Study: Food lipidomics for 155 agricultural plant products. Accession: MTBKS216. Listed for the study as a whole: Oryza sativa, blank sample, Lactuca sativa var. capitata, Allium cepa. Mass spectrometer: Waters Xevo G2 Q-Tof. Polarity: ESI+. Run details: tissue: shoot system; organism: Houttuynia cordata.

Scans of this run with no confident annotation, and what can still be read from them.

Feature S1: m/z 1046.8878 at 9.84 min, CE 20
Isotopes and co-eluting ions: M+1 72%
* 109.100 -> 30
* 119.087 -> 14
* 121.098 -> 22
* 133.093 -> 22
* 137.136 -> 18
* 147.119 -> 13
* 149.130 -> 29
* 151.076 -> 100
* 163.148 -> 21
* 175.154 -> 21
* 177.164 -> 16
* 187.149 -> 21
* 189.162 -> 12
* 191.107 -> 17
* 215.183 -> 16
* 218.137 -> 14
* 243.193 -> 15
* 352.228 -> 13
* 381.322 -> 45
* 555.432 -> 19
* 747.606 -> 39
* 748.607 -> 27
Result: No confident formula. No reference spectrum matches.

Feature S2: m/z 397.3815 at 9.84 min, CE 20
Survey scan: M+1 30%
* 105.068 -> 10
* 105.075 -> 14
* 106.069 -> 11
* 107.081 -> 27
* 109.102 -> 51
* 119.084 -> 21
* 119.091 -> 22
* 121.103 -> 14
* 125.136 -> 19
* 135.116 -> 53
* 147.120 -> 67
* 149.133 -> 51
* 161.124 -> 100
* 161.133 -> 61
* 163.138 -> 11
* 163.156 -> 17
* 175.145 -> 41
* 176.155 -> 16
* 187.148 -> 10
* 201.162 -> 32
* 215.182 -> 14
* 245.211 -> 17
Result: Ion formula C29H49+; adduct and structure open. A better scan would help confirm this. Some main peaks are unassigned, so the spectrum may be mixed.

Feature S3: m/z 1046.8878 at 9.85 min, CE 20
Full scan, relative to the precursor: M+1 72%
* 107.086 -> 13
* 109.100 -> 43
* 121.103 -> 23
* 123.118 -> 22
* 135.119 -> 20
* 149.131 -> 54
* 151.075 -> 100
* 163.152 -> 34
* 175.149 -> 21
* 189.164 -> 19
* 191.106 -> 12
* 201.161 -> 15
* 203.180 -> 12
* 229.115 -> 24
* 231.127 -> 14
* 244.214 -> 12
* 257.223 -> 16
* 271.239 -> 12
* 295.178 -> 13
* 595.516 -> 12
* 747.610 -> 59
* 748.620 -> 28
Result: Small ions: 123.118 C9H15+, 121.103 C9H13+, 107.086 C8H11+. No confident formula. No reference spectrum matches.

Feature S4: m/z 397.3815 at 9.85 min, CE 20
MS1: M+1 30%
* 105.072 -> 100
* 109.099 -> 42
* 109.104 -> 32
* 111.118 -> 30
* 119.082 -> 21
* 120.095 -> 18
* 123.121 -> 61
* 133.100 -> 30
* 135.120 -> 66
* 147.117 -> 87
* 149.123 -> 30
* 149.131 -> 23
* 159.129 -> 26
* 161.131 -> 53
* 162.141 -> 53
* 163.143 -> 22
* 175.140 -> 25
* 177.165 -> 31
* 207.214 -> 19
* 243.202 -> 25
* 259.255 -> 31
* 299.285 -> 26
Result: Small ions: 111.118 C8H15+. No confident formula. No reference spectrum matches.

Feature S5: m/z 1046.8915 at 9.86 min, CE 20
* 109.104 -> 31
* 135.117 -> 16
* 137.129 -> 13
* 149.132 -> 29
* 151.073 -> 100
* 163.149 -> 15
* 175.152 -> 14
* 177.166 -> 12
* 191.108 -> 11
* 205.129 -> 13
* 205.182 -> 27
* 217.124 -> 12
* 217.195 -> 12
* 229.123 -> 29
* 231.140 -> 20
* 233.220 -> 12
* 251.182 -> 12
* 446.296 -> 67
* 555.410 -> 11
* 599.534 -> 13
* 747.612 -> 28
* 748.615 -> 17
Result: Small ions: 163.149 C12H19+, 135.117 C10H15+. No confident formula. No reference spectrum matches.

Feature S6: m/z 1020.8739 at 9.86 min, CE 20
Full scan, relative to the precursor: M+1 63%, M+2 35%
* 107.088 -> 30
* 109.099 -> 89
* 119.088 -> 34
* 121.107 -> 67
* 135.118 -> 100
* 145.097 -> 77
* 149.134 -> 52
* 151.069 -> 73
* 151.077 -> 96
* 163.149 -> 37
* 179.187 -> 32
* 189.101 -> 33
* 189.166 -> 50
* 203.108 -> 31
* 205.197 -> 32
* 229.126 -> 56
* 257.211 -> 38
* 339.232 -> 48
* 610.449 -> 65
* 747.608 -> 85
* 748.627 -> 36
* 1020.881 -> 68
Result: Small ions: 163.149 C12H19+, 149.134 C11H17+, 135.118 C10H15+. No confident formula. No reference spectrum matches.

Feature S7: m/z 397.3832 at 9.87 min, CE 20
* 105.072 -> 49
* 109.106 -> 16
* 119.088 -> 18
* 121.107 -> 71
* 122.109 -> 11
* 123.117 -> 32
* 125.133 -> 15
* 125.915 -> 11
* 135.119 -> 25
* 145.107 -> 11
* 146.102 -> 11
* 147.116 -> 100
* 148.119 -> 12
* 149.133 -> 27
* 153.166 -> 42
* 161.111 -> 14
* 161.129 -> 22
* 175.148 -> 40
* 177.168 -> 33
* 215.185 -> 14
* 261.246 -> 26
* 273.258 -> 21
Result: Tentative composition C29H49+. Some main peaks are unassigned, so the spectrum may be mixed.

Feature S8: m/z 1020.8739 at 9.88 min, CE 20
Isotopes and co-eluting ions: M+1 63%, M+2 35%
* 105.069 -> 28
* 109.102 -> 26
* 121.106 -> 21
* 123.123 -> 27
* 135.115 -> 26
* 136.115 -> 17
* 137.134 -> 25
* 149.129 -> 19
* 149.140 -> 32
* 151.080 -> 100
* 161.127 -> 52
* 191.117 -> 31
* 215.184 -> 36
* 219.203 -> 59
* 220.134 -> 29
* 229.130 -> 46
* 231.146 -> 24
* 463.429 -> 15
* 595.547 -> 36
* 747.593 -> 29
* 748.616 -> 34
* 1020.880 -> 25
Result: Small ions: 149.140 C5H17N4O+, 137.134 C10H17+, 109.102 C8H13+. No confident formula. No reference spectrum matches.

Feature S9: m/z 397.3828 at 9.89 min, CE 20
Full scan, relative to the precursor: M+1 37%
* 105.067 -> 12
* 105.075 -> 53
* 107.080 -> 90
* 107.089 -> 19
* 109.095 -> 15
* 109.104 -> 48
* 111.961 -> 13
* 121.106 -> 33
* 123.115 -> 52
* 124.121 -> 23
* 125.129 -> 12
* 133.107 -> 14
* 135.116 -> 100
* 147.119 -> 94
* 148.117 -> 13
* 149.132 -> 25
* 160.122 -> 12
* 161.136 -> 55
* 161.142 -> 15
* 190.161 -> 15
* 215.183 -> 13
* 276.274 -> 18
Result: Tentative composition C29H49+. Some main peaks are unassigned, so the spectrum may be mixed.

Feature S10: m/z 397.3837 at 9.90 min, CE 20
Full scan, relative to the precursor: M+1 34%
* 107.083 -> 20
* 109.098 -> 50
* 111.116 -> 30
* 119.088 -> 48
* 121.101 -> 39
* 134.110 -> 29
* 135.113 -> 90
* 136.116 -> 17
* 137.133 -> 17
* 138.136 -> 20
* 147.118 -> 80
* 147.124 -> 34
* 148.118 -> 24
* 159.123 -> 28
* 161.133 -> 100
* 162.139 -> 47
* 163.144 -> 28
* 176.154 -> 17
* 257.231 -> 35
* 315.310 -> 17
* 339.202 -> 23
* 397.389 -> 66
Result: Small ions: 147.124 C5H15N4O+, 137.133 C10H17+, 111.116 C8H15+. No confident formula. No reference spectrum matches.

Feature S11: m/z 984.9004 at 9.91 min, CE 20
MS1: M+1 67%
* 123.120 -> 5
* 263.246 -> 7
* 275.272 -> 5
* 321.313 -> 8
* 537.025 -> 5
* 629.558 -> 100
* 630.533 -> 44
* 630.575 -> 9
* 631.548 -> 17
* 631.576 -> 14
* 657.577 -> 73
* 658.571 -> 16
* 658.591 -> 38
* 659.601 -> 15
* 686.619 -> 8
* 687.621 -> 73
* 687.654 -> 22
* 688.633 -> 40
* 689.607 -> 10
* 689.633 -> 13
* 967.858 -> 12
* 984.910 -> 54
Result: No confident formula. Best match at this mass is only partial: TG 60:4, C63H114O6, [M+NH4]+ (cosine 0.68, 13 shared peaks).

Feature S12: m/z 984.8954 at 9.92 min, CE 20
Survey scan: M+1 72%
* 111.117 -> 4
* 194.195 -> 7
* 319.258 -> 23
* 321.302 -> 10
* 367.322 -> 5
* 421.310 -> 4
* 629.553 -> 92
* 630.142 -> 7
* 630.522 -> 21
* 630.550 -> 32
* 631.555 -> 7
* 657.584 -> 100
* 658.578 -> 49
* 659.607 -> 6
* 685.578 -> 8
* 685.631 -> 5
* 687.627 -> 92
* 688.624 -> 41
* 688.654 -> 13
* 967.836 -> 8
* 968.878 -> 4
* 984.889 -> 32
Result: Ion formula C63H118NO6+; adduct and structure open. Likely class: Glycerolipids. A better scan would help confirm this. Estimated probability 0.97.
Peak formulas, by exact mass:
984.889: precursor
688.654: C45H86NO3+
688.624: C44H82NO4+
687.627: C45H83O4+
685.631: C42H85O6+
685.578: C44H77O5+
658.578: C42H76NO4+
657.584: C43H77O4+
630.550: C40H72NO4+
629.553: C41H73O4+
421.310: C29H41O2+
367.322: C23H43O3+

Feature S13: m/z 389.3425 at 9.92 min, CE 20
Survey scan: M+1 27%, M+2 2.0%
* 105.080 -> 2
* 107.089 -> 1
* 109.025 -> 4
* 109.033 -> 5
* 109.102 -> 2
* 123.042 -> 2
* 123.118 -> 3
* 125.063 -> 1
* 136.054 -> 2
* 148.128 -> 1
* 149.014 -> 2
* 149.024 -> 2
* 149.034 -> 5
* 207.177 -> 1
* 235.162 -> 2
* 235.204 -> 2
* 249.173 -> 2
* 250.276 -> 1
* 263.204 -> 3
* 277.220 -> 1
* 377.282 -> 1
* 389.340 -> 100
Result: Small ions: 123.118 C9H15+, 109.102 C8H13+. No confident formula. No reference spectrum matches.

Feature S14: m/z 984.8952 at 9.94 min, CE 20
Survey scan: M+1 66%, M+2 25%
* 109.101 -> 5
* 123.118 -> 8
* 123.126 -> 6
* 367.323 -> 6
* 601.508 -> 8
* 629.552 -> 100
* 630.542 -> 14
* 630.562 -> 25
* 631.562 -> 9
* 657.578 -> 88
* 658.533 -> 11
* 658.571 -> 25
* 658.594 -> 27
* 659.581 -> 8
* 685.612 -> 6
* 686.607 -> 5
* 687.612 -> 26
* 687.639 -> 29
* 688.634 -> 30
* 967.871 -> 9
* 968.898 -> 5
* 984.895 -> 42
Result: Ion formula C63H118NO6+; adduct and structure open. A better scan would help confirm this. Estimated probability 0.95.
Peak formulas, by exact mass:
984.895: precursor
967.871: C63H115O6+ (loss of NH3)
686.607: C44H80NO4+
685.612: C45H81O4+
658.594: C39H80NO6+
658.571: C42H76NO4+
658.533: C41H72NO5+
657.578: C43H77O4+
630.562: C37H76NO6+
630.542: C40H72NO4+
629.552: C41H73O4+
367.323: C23H43O3+
123.118: C9H15+
109.101: C8H13+

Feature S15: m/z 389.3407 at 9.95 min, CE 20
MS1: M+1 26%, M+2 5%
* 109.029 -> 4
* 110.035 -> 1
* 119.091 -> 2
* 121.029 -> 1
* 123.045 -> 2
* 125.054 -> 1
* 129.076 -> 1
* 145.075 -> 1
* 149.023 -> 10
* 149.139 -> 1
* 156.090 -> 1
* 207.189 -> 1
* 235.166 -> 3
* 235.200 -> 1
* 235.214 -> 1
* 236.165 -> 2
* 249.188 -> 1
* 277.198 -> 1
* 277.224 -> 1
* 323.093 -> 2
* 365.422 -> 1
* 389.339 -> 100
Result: Small ions: 149.139 C5H17N4O+. No confident formula. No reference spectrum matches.
